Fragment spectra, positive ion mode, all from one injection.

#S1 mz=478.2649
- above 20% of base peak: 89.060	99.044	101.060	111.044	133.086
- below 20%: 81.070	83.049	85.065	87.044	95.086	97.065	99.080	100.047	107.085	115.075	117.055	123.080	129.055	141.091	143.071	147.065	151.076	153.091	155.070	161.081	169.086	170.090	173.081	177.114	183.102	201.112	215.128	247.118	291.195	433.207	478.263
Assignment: Ion formula probably C22H40NO10+. A better scan would help confirm this. RT = 7.7 min.
Peak formulas, by exact mass: m/z 81.070 C6H9+; m/z 87.044 C4H7O2+; m/z 89.060 C4H9O2+; m/z 95.086 C7H11+; m/z 97.065 C6H9O+; m/z 99.044 C5H7O2+; m/z 99.080 C6H11O+; m/z 101.060 C5H9O2+; m/z 111.044 C6H7O2+; m/z 115.075 C6H11O2+; m/z 117.055 C5H9O3+; m/z 123.080 C8H11O+; m/z 133.086 C6H13O3+; m/z 141.091 C8H13O2+; m/z 143.071 C7H11O3+; m/z 147.065 C6H11O4+; m/z 153.091 C9H13O2+; m/z 155.070 C8H11O3+; m/z 161.081 C7H13O4+; m/z 169.086 C9H13O3+; m/z 173.081 C8H13O4+; m/z 183.102 C10H15O3+; m/z 201.112 C10H17O4+; m/z 215.128 C11H19O4+; m/z 247.118 C11H19O6+; m/z 433.207 C20H33O10+ (C2H7N lost); m/z 478.263 C22H40NO10+ precursor

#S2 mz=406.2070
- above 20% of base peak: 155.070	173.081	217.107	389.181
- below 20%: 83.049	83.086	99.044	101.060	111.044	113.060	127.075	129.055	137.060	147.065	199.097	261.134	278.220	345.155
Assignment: [M+NH4]+ of C18H28O9; best candidate, uncertain: 1,4,7,14,17-pentaoxacyclotricosane-8,13,18,23-tetrone, O=C1CCCCC(=O)OCCOC(=O)CCCCC(=O)OCCOCCO1. RT = 7.6 min.
Chance of each structure for C18H28O9 [M+NH4]+: 64% 1,4,7,14,17-pentaoxacyclotricosane-8,13,18,23-tetrone, O=C1CCCCC(=O)OCCOC(=O)CCCCC(=O)OCCOCCO1; 36% something else
Peak formulas, by exact mass: m/z 83.049 C5H7O+; m/z 111.044 C6H7O2+; m/z 155.070 C8H11O3+; m/z 173.081 C8H13O4+; m/z 217.107 C10H17O5+ (C8H15NO4 lost); m/z 261.134 C12H21O6+ (C6H11NO3 lost); m/z 345.155 C16H25O8+ (C2H7NO lost); m/z 389.181 C18H29O9+ (NH3 lost)

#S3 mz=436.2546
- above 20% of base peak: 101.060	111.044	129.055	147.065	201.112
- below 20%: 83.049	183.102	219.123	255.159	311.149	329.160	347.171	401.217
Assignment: [M+NH4]+ of C20H34O9; best candidate, uncertain: (AA-BD)2 linear, O=C(O)CCCCC(=O)OCCCCOC(=O)CCCCC(=O)OCCCCO. Likely class: Hydroxy acids and derivatives. RT = 7.8 min.
Chance of each structure for C20H34O9 [M+NH4]+: 63% (AA-BD)2 linear, O=C(O)CCCCC(=O)OCCCCOC(=O)CCCCC(=O)OCCCCO; 37% something else
Peak formulas, by exact mass: m/z 83.049 C5H7O+; m/z 101.060 C5H9O2+; m/z 111.044 C6H7O2+; m/z 147.065 C6H11O4+; m/z 183.102 C10H15O3+; m/z 201.112 C10H17O4+; m/z 401.217 C20H33O8+ (H2O + NH3 lost)

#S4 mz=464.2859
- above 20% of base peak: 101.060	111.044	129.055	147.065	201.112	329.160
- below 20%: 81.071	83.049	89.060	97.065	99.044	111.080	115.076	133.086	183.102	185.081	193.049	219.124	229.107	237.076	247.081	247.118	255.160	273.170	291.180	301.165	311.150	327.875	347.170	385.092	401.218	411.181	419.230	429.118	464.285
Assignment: Ion C22H42NO9+, likely [M+NH4]+ of C22H38O9; structure open. RT = 7.8 min.
Peak formulas, by exact mass: m/z 99.044 C5H7O2+; m/z 101.060 C5H9O2+; m/z 111.044 C6H7O2+; m/z 147.065 C6H11O4+; m/z 183.102 C10H15O3+; m/z 201.112 C10H17O4+; m/z 347.170 C16H27O8+ (C6H15NO lost); m/z 401.218 C20H33O8+ (C2H9NO lost); m/z 464.285 C22H42NO9+ precursor

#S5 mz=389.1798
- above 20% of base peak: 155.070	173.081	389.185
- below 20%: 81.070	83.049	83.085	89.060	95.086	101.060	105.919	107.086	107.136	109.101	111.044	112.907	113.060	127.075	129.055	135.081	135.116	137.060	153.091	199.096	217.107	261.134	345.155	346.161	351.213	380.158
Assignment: [M+H]+ of C18H28O9; best candidate, uncertain: 1,4,7,14,17-pentaoxacyclotricosane-8,13,18,23-tetrone, O=C1CCCCC(=O)OCCOC(=O)CCCCC(=O)OCCOCCO1. RT = 7.7 min.
Chance of each structure for C18H28O9 [M+H]+: 62% 1,4,7,14,17-pentaoxacyclotricosane-8,13,18,23-tetrone, O=C1CCCCC(=O)OCCOC(=O)CCCCC(=O)OCCOCCO1; 38% something else
Peak formulas, by exact mass: m/z 83.049 C5H7O+; m/z 111.044 C6H7O2+; m/z 155.070 C8H11O3+; m/z 173.081 C8H13O4+; m/z 217.107 C10H17O5+ (C8H12O4 lost); m/z 261.134 C12H21O6+ (C6H8O3 lost); m/z 345.155 C16H25O8+ (C2H4O lost); m/z 389.185 C18H29O9+ precursor

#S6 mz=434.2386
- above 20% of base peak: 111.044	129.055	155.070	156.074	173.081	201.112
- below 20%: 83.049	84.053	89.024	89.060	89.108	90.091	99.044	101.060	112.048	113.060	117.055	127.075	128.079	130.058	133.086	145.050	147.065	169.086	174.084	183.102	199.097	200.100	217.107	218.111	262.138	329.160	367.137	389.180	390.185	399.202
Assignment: Ion formula probably C20H36NO9+. RT = 7.6 min.
Peak formulas, by exact mass: m/z 83.049 C5H7O+; m/z 89.060 C4H9O2+; m/z 99.044 C5H7O2+; m/z 101.060 C5H9O2+; m/z 111.044 C6H7O2+; m/z 127.075 C7H11O2+; m/z 147.065 C6H11O4+; m/z 155.070 C8H11O3+; m/z 173.081 C8H13O4+; m/z 183.102 C10H15O3+; m/z 199.097 C10H15O4+; m/z 201.112 C10H17O4+; m/z 217.107 C10H17O5+; m/z 329.160 C16H25O7+ (C4H11NO2 lost); m/z 399.202 C20H31O8+ (H2O + NH3 lost)

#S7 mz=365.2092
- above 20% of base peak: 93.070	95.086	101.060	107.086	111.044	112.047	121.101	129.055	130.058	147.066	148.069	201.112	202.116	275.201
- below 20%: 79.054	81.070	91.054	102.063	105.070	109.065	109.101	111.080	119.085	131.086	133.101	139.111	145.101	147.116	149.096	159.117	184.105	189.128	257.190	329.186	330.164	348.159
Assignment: Ion formula probably C22H30NaO3+. This ion alone may not settle the call. RT = 7.8 min.
Peak formulas, by exact mass: m/z 79.054 C6H7+; m/z 81.070 C6H9+; m/z 91.054 C7H7+; m/z 93.070 C7H9+; m/z 95.086 C7H11+; m/z 101.060 C5H9O2+; m/z 105.070 C8H9+; m/z 107.086 C8H11+; m/z 109.065 C7H9O+; m/z 109.101 C8H13+; m/z 111.044 C6H7O2+; m/z 111.080 C7H11O+; m/z 119.085 C9H11+; m/z 121.101 C9H13+; m/z 131.086 C10H11+; m/z 133.101 C10H13+; m/z 139.111 C9H15O+; m/z 145.101 C11H13+; m/z 147.116 C11H15+; m/z 149.096 C10H13O+; m/z 159.117 C12H15+; m/z 189.128 C13H17O+ (C9H13NaO2 lost); m/z 257.190 C18H25O+ (C4H5NaO2 lost); m/z 275.201 C18H27O2+ (C4H3NaO lost)

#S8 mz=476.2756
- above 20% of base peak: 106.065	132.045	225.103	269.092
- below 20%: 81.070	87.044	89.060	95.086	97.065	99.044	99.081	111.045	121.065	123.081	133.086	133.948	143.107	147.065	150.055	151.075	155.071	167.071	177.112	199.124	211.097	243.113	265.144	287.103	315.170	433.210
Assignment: Ion formula probably C25H38N3O6+. RT = 7.6 min.
Chance of each structure for C25H37N3O6 [M+H]+: 20% NC(=O)Nc1cccc(COCCOCCCCCCNCC(O)c2ccc(O)c(CO)c2)c1; 80% something else
Peak formulas, by exact mass: m/z 99.044 C5H7O2+; m/z 106.065 C7H8N+; m/z 132.045 C8H6NO+; m/z 150.055 C8H8NO2+; m/z 225.103 C14H13N2O+; m/z 243.113 C14H15N2O2+; m/z 287.103 C15H15N2O4+ (C10H23NO2 lost); m/z 315.170 C18H23N2O3+ (C7H15NO3 lost)

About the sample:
Source given for the study: environmental samples
Instrument: Q Exactive
Study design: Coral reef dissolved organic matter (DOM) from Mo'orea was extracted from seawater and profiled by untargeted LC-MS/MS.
Setting: coral reef, Mo'orea
Material: seawater DOM (PPL extract)
Method: Q Exactive LC-MS/MS, PPL extract
Project: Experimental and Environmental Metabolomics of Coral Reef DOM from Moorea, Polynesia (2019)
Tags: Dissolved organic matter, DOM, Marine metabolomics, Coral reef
